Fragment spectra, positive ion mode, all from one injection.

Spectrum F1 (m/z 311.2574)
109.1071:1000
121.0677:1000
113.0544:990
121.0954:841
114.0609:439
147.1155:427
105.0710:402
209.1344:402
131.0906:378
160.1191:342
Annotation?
Best ion formula, uncertain: C19H35O3+. Some main peaks are unassigned, so the spectrum may be mixed. Retention time: 117 s. CE 20.

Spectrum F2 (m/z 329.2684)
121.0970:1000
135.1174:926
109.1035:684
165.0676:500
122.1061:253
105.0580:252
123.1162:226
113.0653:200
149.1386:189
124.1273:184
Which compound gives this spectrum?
Best ion formula, uncertain: C19H37O4+. Another ion of the same compound would help confirm this. Some main peaks are unassigned, so the spectrum may be mixed. Retention time: 117 s. CE 20.

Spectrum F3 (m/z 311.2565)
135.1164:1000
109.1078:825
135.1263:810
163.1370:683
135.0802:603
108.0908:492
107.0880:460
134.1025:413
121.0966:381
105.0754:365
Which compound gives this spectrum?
Best ion formula, uncertain: C19H35O3+. Some main peaks are unassigned, so the spectrum may be mixed. Retention time: 119 s. CE 20.

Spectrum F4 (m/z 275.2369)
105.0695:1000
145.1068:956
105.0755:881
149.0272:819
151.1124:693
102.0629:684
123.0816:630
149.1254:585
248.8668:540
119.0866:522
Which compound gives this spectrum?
Best ion formula, uncertain: C19H31O+. Some main peaks are unassigned, so the spectrum may be mixed. Retention time: 118 s. CE 20.

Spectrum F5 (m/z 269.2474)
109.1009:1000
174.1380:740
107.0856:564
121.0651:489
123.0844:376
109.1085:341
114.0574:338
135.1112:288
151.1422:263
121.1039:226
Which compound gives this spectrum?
Best ion formula, uncertain: C17H33O2+. Some main peaks are unassigned, so the spectrum may be mixed. Retention time: 117 s. CE 20.

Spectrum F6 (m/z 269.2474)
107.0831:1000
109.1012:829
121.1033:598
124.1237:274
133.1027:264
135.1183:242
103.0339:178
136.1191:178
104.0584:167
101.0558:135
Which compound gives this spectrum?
Best ion formula, uncertain: C17H33O2+. Some main peaks are unassigned, so the spectrum may be mixed. Retention time: 116 s. CE 20.

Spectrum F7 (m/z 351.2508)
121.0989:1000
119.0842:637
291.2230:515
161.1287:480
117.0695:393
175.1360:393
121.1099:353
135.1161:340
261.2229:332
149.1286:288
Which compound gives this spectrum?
By mass alone: 117.0695 C9H9+. Retention time: 117 s. CE 20.

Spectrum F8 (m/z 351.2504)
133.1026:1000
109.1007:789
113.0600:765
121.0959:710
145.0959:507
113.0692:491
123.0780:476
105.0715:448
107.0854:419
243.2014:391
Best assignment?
By mass alone: 109.1007 C8H13+, 107.0854 C8H11+. Retention time: 116 s. CE 20.

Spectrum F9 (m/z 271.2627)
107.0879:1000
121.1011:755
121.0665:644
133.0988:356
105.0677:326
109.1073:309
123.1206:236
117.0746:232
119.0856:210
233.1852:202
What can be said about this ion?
Best ion formula, uncertain: C17H35O2+. This spectrum alone may not be enough to confirm it. Some main peaks are unassigned, so the spectrum may be mixed. Retention time: 118 s. CE 20.

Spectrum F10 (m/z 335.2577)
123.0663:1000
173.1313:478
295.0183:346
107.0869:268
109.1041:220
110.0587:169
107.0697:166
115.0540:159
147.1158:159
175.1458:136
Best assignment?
Best ion formula, uncertain: C21H35O3+. Some main peaks are unassigned, so the spectrum may be mixed. Retention time: 118 s. CE 20.

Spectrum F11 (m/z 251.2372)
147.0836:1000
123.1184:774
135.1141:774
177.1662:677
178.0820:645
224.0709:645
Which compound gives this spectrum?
Best ion formula, uncertain: C17H31O+. Another ion of the same compound would help confirm this. Some main peaks are unassigned, so the spectrum may be mixed. Retention time: 116 s. CE 20.

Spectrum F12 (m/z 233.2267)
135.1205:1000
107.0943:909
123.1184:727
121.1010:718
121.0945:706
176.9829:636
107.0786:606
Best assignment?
The ion is C17H29+. Possibly formed in the source. Some main peaks are unassigned, so the spectrum may be mixed. Retention time: 116 s. CE 20.

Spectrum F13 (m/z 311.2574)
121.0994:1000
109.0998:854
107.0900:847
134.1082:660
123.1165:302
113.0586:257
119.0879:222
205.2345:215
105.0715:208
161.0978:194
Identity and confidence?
Best ion formula, uncertain: C19H35O3+. Some main peaks are unassigned, so the spectrum may be mixed. Retention time: 116 s. CE 20.

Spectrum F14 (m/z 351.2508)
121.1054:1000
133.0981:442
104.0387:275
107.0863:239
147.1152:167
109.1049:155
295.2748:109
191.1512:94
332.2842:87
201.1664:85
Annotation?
Best ion formula, uncertain: C21H35O4+. A better scan would help confirm this. Some main peaks are unassigned, so the spectrum may be mixed. Retention time: 117 s. CE 20.

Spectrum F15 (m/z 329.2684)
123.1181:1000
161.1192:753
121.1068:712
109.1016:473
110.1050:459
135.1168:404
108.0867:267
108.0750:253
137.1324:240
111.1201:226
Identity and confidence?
Best ion formula, uncertain: C19H37O4+. Another ion of the same compound would help confirm this. Some main peaks are unassigned, so the spectrum may be mixed. Retention time: 118 s. CE 20.

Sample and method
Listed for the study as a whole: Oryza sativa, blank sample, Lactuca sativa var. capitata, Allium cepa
Instrument: Waters Xevo G2 Q-Tof
Sample metadata: tissue: fruit storage parenchyma(fruit flesh); organism: Persea americana
Dataset: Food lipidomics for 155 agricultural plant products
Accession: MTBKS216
